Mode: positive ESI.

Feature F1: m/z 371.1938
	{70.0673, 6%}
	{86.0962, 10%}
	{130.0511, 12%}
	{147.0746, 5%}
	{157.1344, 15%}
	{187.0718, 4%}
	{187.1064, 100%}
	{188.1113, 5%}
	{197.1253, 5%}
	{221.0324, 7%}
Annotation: Low-mass fragments fit 157.1344 C8H17N2O+, 86.0962 C5H12N+. No formula scored well. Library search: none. Elutes at 1.6 min.

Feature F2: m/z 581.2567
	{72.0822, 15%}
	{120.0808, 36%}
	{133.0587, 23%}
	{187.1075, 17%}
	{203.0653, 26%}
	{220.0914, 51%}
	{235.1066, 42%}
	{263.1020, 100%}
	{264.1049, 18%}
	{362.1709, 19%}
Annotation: Best ion formula, uncertain: C25H37N6O10+. Elutes at 2.4 min.
Peak assignments: 120.0808 C8H10N+ | 187.1075 C8H15N2O3+ | 203.0653 C5H9N5O4+• | 235.1066 C10H13N5O2+• | 263.1020 C13H15N2O4+ | 362.1709 C18H24N3O5+

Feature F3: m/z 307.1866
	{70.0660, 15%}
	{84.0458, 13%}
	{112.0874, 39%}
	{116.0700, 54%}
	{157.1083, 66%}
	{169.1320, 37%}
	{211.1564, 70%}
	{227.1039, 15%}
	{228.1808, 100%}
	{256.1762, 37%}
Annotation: Low-mass fragments fit 157.1083 C6H13N4O+. No formula scored well. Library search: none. Elutes at 2.3 min.

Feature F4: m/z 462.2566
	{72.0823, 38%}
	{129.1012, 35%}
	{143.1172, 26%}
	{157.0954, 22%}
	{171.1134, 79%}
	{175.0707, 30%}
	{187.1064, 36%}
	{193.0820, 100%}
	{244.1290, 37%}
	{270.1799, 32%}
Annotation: Low-mass fragments fit 171.1134 C8H15N2O2+. No formula scored well. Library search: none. Elutes at 1.5 min.

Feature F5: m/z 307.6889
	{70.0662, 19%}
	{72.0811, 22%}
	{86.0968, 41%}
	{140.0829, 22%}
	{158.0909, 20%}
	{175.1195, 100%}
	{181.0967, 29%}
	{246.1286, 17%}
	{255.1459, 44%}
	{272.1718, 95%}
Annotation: Low-mass fragments fit 86.0968 C5H12N+, 72.0811 C4H10N+. Possible markers: 86.0968 (leucine or isoleucine immonium). No formula scored well. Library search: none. Elutes at 0.9 min.

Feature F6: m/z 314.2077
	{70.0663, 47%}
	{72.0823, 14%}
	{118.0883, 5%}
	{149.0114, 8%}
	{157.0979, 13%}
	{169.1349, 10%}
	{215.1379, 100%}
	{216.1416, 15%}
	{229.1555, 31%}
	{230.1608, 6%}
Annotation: Best ion formula, uncertain: C15H28N3O4+. This spectrum alone may not be enough to confirm it. Elutes at 1.3 min.

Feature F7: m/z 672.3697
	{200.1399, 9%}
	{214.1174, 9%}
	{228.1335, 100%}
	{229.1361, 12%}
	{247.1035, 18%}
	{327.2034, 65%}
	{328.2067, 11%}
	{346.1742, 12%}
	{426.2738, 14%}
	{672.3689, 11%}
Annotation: No formula scored well. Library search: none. Elutes at 1.2 min.

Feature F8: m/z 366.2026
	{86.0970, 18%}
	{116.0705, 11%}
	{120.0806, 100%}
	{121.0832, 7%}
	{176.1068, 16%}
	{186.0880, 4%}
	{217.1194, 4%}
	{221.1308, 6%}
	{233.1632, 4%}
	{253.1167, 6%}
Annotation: Ion C18H28N3O5+, likely [M+H]+ of C18H27N3O5; structure open. Likely class: Polypeptides. Elutes at 2.5 min.
Structure candidates for C18H27N3O5 [M+H]+, most likely first: Phe-Leu-Ser, CC(C)CC(NC(=O)C(N)Cc1ccccc1)C(=O)NC(CO)C(=O)O 7% | Phe-Ile-Ser, CCC(C)C(NC(=O)C(N)Cc1ccccc1)C(=O)NC(CO)C(=O)O 5% | not listed 88%
Peak assignments: 86.0970 C5H12N+ | 116.0705 C5H10NO2+ | 120.0806 C8H10N+ | 176.1068 C11H14NO+ | 217.1194 C9H17N2O4+

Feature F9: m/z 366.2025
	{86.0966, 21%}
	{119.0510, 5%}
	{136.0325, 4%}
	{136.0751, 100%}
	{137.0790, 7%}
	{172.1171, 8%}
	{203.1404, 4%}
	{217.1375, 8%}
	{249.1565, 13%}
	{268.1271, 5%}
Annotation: [M+H]+ of C18H27N3O5; a weak lead is Tyr-Leu-Ala, CC(C)CC(NC(=O)C(N)Cc1ccc(O)cc1)C(=O)NC(C)C(=O)O or something close to it. Elutes at 1.3 min.
Structure candidates for C18H27N3O5 [M+H]+, most likely first: Tyr-Leu-Ala, CC(C)CC(NC(=O)C(N)Cc1ccc(O)cc1)C(=O)NC(C)C(=O)O 8% | Tyr-Ile-Ala, CCC(C)C(NC(=O)C(N)Cc1ccc(O)cc1)C(=O)NC(C)C(=O)O 3% | not listed 89%
Peak assignments: 86.0966 C5H12N+ | 136.0751 C8H10NO+

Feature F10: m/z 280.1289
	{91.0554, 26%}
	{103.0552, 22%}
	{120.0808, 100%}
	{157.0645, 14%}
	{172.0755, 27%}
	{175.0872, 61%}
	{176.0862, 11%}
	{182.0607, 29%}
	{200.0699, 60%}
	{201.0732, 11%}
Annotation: [M+H]+ of C13H17N3O4; probably asparaginyl-phenylalanine, NC(=O)CC(N)C(=O)NC(Cc1ccccc1)C(=O)O or a near isomer. Elutes at 0.9 min.
Structure candidates for C13H17N3O4 [M+H]+, most likely first: asparaginyl-phenylalanine, NC(=O)CC(N)C(=O)NC(Cc1ccccc1)C(=O)O 80% | not listed 20%
Peak assignments: 103.0552 C8H7+ | 120.0808 C8H10N+ | 157.0645 C11H9O+ | 172.0755 C11H10NO+ | 175.0872 C10H11N2O+ | 182.0607 C12H8NO+ (CH10N2O3 lost) | 200.0699 C12H10NO2+ (CH8N2O2 lost)

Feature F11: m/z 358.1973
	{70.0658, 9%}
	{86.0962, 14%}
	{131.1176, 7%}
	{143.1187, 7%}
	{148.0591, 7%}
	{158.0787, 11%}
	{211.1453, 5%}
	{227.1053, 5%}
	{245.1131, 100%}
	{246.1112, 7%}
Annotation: [M+H]+ of C16H27N3O6; a weak lead is Ile-Pro-Glu, CCC(C)C(N)C(=O)N1CCCC1C(=O)NC(CCC(=O)O)C(=O)O or something close to it. Elutes at 1.0 min.
Structure candidates for C16H27N3O6 [M+H]+, most likely first: Ile-Pro-Glu, CCC(C)C(N)C(=O)N1CCCC1C(=O)NC(CCC(=O)O)C(=O)O 12% | Leu-Pro-Glu, CC(C)CC(N)C(=O)N1CCCC1C(=O)NC(CCC(=O)O)C(=O)O 10% | not listed 78%
Peak assignments: 70.0658 C4H8N+ | 86.0962 C5H12N+ | 131.1176 C6H15N2O+ | 143.1187 C7H15N2O+ | 211.1453 C11H19N2O2+ | 245.1131 C10H17N2O5+

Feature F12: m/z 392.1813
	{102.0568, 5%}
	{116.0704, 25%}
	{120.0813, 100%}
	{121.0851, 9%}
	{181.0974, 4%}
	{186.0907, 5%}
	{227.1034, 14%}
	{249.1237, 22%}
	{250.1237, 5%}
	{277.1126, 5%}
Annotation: [M+H]+ of C19H25N3O6; probably Phe-Glu-Pro, NC(Cc1ccccc1)C(=O)NC(CCC(=O)O)C(=O)N1CCCC1C(=O)O or a near isomer. Elutes at 2.7 min.
Structure candidates for C19H25N3O6 [M+H]+, most likely first: Phe-Glu-Pro, NC(Cc1ccccc1)C(=O)NC(CCC(=O)O)C(=O)N1CCCC1C(=O)O 72% | not listed 28%
Peak assignments: 116.0704 C5H10NO2+ | 120.0813 C8H10N+ | 181.0974 C9H13N2O2+ | 186.0907 C12H12NO+ | 227.1034 C10H15N2O4+ | 249.1237 C13H17N2O3+ | 250.1237 C17H16NO+

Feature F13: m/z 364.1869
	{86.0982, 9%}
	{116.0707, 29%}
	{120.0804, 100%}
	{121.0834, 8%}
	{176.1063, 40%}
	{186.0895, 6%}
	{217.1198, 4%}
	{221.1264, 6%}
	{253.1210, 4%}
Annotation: [M+H]+ of C18H25N3O5; a weak lead is Phe-Thr-Pro, CC(O)C(NC(=O)C(N)Cc1ccccc1)C(=O)N1CCCC1C(=O)O or something close to it. Likely class: Carboxylic acids and derivatives. Elutes at 2.5 min.
Structure candidates for C18H25N3O5 [M+H]+, most likely first: Phe-Thr-Pro, CC(O)C(NC(=O)C(N)Cc1ccccc1)C(=O)N1CCCC1C(=O)O 53% | Thr-Phe-Pro, CC(O)C(N)C(=O)NC(Cc1ccccc1)C(=O)N1CCCC1C(=O)O 11% | not listed 36%
Peak assignments: 116.0707 C5H10NO2+ | 120.0804 C8H10N+ | 176.1063 C11H14NO+

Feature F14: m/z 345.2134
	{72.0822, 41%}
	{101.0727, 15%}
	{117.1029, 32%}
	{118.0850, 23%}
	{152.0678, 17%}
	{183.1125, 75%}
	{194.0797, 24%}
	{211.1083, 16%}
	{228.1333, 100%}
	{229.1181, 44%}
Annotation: Ion C15H29N4O5+, likely [M+H]+ of C15H28N4O5; structure open. Elutes at 1.3 min.
Structure candidates for C15H28N4O5 [M+H]+, most likely first: Val-Gln-Val, CC(C)C(N)C(=O)NC(CCC(N)=O)C(=O)NC(C(=O)O)C(C)C 46% | not listed 54%
Peak assignments: 117.1029 C5H13N2O+ | 183.1125 C9H15N2O2+ | 211.1083 C10H15N2O3+ | 229.1181 C10H17N2O4+

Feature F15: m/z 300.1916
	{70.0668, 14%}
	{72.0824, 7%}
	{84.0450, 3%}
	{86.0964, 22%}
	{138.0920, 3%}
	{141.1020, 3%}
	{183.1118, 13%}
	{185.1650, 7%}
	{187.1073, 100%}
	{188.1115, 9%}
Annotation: Ion C14H26N3O4+, likely [M+H]+ of C14H25N3O4; structure open. Elutes at 0.9 min.
Structure candidates for C14H25N3O4 [M+H]+, most likely first: Ile-Pro-Ala, CCC(C)C(N)C(=O)N1CCCC1C(=O)NC(C)C(=O)O 16% | Leu-Pro-Ala, CC(C)CC(N)C(=O)N1CCCC1C(=O)NC(C)C(=O)O 11% | not listed 73%
Peak assignments: 86.0964 C5H12N+ | 185.1650 C10H21N2O+ | 187.1073 C8H15N2O3+

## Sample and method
Source given for the study: food metagenome
Mass spectrometer: maXis
This injection: material: Unoaked sake; method: dilution 1x
Project: GFOP - subsets - Qemistree
Keywords: food, global foodomics
